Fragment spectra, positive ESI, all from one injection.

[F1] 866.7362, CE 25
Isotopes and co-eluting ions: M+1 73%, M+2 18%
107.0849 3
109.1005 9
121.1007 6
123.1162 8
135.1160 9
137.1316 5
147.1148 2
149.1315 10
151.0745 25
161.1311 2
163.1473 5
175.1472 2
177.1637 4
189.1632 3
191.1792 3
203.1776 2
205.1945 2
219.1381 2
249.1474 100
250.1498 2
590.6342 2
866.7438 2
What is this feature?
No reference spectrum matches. No formula scored well. Fragments with one fitting formula: 149.1315 C11H17+, 135.1160 C10H15+, 123.1162 C9H15+, 121.1007 C9H13+, 109.1005 C8H13+. tR 25.5 min.

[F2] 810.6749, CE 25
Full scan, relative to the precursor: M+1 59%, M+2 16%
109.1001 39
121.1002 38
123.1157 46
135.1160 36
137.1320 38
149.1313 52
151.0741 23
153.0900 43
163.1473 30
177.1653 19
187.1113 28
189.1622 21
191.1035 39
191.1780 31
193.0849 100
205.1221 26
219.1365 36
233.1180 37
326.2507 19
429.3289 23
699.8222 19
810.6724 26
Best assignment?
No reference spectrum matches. No formula scored well. Fragments with one fitting formula: 163.1473 C12H19+, 149.1313 C11H17+, 137.1320 C10H17+, 135.1160 C10H15+, 121.1002 C9H13+. tR 25.7 min.

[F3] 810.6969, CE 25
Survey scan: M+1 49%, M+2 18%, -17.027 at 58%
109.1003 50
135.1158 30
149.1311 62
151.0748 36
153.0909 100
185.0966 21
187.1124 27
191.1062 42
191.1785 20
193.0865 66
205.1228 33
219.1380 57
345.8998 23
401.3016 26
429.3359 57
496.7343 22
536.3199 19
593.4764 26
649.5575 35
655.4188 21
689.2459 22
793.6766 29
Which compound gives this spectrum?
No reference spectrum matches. No formula scored well. Fragments with one fitting formula: 151.0748 C9H11O2+, 135.1158 C10H15+, 109.1003 C8H13+. tR 25.7 min.

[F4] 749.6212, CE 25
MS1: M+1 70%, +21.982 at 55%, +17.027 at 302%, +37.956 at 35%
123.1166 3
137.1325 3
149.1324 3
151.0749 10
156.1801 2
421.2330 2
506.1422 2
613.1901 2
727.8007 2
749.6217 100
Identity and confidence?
Best ion formula, uncertain: C53H81O2+. (p = 0.88). tR 26.0 min.
Ranked candidates for C53H80O2 [M+H]+: Plastoquinone, CC(C)=CCCC(C)=CCCC(C)=CCCC(C)=CCCC(C)=CCCC(C)=CCCC(C)=CCCC(C)=CCCC(C)=CCC1=CC(=O)C(C)=C(C)C1=O 0.50 | CC(C)=CCCC(C)=CCCC(C)=CCCC(C)=CCCC(C)=CCCC=C(C)CCC(C)=CCCC(C)=CCCC(C)=CCC1=CC(=O)C(C)=C(C)C1=O 0.15 | CC(C)=CCCC(C)=CCCC(C)=CCCC(C)=CCCC(C)=CCCC(C)=CCCC(C)=CCCC(C)=CCCC(C)=CCCC1=CC(=O)C=C(C)C1=O 0.05 | none of these 0.30
Peak assignments: m/z 123.1166 C9H15+ | m/z 137.1325 C10H17+ | m/z 149.1324 C11H17+ | m/z 151.0749 C9H11O2+ | m/z 749.6217 C53H81O2+ precursor

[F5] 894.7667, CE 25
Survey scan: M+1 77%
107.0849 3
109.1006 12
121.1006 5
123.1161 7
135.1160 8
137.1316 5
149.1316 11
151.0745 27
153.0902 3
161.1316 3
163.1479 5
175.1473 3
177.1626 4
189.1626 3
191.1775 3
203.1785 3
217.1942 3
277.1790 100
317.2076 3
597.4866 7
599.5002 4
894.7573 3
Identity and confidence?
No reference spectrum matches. No formula scored well. Fragments with one fitting formula: 149.1316 C11H17+, 135.1160 C10H15+, 123.1161 C9H15+, 121.1006 C9H13+, 109.1006 C8H13+. tR 26.2 min.

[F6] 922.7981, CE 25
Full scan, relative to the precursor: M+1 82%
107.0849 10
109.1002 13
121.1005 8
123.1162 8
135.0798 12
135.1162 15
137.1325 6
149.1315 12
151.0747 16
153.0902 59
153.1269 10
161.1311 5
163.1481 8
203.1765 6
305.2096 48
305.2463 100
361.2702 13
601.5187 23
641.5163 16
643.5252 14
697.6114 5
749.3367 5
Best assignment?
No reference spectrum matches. No formula scored well. Fragments with one fitting formula: 153.1269 C10H17O+, 153.0902 C9H13O2+, 151.0747 C9H11O2+, 149.1315 C11H17+, 135.1162 C10H15+, 135.0798 C9H11O+, 123.1162 C9H15+, 121.1005 C9H13+, 109.1002 C8H13+, 107.0849 C8H11+. tR 26.9 min.

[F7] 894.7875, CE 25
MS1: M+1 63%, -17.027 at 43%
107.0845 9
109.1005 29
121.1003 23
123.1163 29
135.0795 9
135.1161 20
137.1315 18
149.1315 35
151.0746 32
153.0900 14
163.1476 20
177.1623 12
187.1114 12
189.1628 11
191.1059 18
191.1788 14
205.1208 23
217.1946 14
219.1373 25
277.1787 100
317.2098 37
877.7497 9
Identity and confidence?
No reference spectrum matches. No formula scored well. Fragments with one fitting formula: 163.1476 C12H19+, 151.0746 C9H11O2+, 149.1315 C11H17+, 137.1315 C10H17+, 135.1161 C10H15+, 135.0795 C9H11O+, 123.1163 C9H15+, 121.1003 C9H13+, 109.1005 C8H13+, 107.0845 C8H11+. tR 27.6 min.

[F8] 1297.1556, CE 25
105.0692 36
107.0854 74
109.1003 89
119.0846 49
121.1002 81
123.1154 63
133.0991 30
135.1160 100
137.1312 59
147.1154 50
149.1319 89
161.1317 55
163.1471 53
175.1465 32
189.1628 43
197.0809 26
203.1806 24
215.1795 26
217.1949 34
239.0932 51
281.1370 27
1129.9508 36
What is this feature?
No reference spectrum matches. No formula scored well. Fragments with one fitting formula: 163.1471 C12H19+, 161.1317 C12H17+, 149.1319 C11H17+, 135.1160 C10H15+, 121.1002 C9H13+, 119.0846 C9H11+, 109.1003 C8H13+, 107.0854 C8H11+, 105.0692 C8H9+. tR 28.8 min.

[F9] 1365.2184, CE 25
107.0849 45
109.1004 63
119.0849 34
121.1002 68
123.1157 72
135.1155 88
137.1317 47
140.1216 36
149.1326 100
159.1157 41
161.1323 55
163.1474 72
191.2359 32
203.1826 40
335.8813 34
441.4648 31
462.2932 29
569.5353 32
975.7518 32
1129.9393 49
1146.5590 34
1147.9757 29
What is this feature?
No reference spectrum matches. No formula scored well. Fragments with one fitting formula: 163.1474 C12H19+, 159.1157 C12H15+, 137.1317 C10H17+, 121.1002 C9H13+, 119.0849 C9H11+, 109.1004 C8H13+, 107.0849 C8H11+. tR 29.2 min.

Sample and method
Organism or sample type: Hevea spruceana
Mass spectrometer: Thermo LTQ XL
Method: positive mode, reversed phase C18
Material: latex
Run details: chromatography: Reversed phase; CERI L-column3 C18 Metal-Free column (100 x 2mm, 2µm); sample source: Latex; species: H. spruceana
Study: Comprehensive lipidomic analysis of six Hevea species and varieties related to latex biosynthesis
